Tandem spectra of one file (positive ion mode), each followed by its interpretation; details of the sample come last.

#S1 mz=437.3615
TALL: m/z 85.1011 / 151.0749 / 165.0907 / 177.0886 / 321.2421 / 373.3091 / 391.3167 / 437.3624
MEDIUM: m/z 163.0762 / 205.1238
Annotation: Ion formula probably C27H49O4+. Retention time: 12.8 min.

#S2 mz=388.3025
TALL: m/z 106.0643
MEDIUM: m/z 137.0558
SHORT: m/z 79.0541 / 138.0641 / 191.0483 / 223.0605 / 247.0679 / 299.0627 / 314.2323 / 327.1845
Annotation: Ion formula probably C17H38N7O3+. Retention time: 12.8 min.
Structure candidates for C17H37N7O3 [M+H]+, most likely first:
0.33 Gusperimus, N=C(N)NCCCCCCC(=O)NC(O)C(=O)NCCCCNCCCN
0.67 none of these
Peak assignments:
m/z 79.0541 C6H7+
m/z 106.0643 C7H8N+

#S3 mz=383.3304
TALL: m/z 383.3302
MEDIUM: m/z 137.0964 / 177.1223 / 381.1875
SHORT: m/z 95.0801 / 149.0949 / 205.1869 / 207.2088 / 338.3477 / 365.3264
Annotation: Ion formula probably C27H43O+. This scan alone may not settle the call. Retention time: 12.8 min.

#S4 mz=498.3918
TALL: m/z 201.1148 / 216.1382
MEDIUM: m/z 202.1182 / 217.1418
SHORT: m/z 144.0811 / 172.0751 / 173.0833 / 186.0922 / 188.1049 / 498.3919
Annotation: Ion formula probably C32H52NO3+. This scan alone may not settle the call. Retention time: 12.9 min.
Peak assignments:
m/z 172.0751 C11H10NO+
m/z 201.1148 C13H15NO+•
m/z 216.1382 C14H18NO+
m/z 498.3919 precursor

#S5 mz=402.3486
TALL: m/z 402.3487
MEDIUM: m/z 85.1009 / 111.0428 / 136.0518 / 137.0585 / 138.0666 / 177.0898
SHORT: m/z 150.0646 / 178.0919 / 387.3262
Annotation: Small ions: 85.1009 C6H13+. Formula candidates: C23H49NO2P+, score 0.16. Retention time: 12.9 min.

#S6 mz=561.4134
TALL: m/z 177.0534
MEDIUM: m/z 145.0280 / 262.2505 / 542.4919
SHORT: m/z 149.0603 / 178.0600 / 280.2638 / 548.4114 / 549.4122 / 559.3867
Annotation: Formula candidates: C34H57O6+, score 0.15. Retention time: 13.0 min.

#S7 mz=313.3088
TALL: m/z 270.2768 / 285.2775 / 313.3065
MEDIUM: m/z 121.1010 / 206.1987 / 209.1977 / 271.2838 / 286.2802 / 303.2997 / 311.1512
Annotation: Mass differences fit C2H4 to 285.2775. Retention time: 13.0 min.

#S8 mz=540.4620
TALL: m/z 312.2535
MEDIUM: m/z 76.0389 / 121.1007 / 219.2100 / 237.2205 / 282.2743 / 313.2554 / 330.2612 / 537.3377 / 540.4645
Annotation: Ion C32H62NO5+, likely [M+H]+ of C32H61NO5; structure open. Retention time: 13.2 min.

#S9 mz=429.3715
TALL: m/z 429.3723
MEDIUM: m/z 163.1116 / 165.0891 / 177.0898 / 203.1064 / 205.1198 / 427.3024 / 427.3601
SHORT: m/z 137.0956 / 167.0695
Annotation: The ion is C29H49O2+. Retention time: 13.5 min.

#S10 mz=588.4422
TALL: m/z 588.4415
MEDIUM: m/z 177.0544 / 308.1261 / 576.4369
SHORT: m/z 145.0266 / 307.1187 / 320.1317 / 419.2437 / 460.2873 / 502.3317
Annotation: Not annotated. Retention time: 13.6 min.

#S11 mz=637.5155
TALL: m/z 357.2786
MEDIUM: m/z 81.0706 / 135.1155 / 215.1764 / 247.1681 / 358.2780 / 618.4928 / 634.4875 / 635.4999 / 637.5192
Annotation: Unknown. Retention time: 13.6 min.

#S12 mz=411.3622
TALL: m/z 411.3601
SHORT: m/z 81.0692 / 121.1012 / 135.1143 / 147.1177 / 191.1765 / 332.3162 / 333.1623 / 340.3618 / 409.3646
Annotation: Small ions: 121.1012 C9H13+, 81.0692 C6H9+. Retention time: 13.6 min.

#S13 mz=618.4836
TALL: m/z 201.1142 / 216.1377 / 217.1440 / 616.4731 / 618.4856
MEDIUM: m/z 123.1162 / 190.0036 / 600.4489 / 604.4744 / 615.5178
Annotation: Small ions: 123.1162 C9H15+. Retention time: 13.6 min.

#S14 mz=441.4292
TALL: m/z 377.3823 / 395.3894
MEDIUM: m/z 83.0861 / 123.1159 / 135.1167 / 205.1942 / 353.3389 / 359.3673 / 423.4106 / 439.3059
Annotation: Ion formula probably C28H57O3+. Some main peaks are unassigned, so the spectrum may be mixed. Retention time: 13.6 min.

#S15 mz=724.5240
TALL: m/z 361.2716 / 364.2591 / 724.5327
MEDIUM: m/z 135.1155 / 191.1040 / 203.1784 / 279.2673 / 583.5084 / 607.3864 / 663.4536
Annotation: Unknown. Retention time: 13.6 min.

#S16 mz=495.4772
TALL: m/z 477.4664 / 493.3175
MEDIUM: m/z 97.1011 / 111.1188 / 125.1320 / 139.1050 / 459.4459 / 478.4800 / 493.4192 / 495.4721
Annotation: Mass differences fit H2O to 477.4664. Small ions: 125.1320 C9H17+, 97.1011 C7H13+. Retention time: 13.6 min.

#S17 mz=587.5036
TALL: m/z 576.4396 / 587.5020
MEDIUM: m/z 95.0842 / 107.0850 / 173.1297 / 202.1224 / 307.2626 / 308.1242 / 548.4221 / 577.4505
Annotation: Ion formula probably C38H67O4+. This ion alone may not settle the call. Retention time: 13.7 min.

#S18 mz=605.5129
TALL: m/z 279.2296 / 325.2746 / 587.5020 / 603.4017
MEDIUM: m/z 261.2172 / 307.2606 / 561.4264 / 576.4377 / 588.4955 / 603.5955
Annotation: The ion is C38H69O5+. Retention time: 13.7 min.

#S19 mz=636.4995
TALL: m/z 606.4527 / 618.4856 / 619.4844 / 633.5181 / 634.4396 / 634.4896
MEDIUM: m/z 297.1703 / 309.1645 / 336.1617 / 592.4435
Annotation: Ion formula probably C41H66NO4+. This scan alone may not settle the call. Retention time: 13.8 min.

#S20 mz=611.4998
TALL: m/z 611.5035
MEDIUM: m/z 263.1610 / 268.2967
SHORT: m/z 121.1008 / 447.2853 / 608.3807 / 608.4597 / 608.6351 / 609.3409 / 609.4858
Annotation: Small ions: 121.1008 C9H13+. Retention time: 13.9 min.

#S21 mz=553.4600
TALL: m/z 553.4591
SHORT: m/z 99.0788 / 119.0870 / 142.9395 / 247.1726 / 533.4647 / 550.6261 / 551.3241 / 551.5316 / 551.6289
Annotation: No annotation. Retention time: 14.0 min.

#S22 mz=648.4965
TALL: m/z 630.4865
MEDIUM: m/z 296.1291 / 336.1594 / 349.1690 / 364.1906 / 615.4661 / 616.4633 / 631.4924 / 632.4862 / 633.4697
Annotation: Ion C42H66NO4+, likely [M+H]+ of C42H65NO4; structure open. Retention time: 14.0 min.
Peak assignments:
m/z 364.1906 C23H26NO3+
m/z 630.4865 C42H64NO3+ loss of H2O

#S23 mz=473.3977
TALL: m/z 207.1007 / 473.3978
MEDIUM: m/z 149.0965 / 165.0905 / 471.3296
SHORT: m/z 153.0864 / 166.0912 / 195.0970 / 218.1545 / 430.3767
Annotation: Ion formula probably C31H53O3+. This ion alone may not settle the call. Retention time: 14.1 min.
Peak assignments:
m/z 165.0905 C10H13O2+
m/z 207.1007 C12H15O3+
m/z 473.3978 precursor

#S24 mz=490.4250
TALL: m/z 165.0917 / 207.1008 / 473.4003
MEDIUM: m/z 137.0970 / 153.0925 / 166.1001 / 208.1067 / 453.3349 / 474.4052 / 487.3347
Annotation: Ion formula probably C31H56NO3+. Retention time: 14.1 min.

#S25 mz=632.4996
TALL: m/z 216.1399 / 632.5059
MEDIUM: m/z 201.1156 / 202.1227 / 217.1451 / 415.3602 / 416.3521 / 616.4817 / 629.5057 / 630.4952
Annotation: No annotation. Retention time: 14.1 min.

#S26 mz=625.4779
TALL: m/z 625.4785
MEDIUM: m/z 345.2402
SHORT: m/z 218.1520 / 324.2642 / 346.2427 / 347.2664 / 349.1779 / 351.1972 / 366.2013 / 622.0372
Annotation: Unknown. Retention time: 14.2 min.

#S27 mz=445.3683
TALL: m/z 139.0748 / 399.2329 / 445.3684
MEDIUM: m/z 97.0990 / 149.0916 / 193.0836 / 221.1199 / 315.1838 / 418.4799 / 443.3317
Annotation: Small ions: 149.0916 C5H13N2O3+. Retention time: 14.2 min.

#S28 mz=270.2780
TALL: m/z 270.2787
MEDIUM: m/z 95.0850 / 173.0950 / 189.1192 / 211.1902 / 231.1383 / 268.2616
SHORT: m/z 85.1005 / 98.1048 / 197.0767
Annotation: Ion formula probably C17H36NO+. This scan alone may not settle the call. Retention time: 14.4 min.

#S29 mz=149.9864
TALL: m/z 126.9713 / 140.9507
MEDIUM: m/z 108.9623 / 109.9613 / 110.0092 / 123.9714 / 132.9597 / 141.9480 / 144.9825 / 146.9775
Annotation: Reads as inorganic or metal-containing ion. Retention time: 14.8 min.

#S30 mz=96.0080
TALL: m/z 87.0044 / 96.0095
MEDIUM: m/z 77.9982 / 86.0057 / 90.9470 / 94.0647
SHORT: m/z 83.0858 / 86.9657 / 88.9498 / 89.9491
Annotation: Mass differences fit H2O to 77.9982. Retention time: 15.0 min.

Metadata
Organism: Mus musculus
Mass spectrometer: maXis
This injection: health: autism spectrum disorder model
Dataset: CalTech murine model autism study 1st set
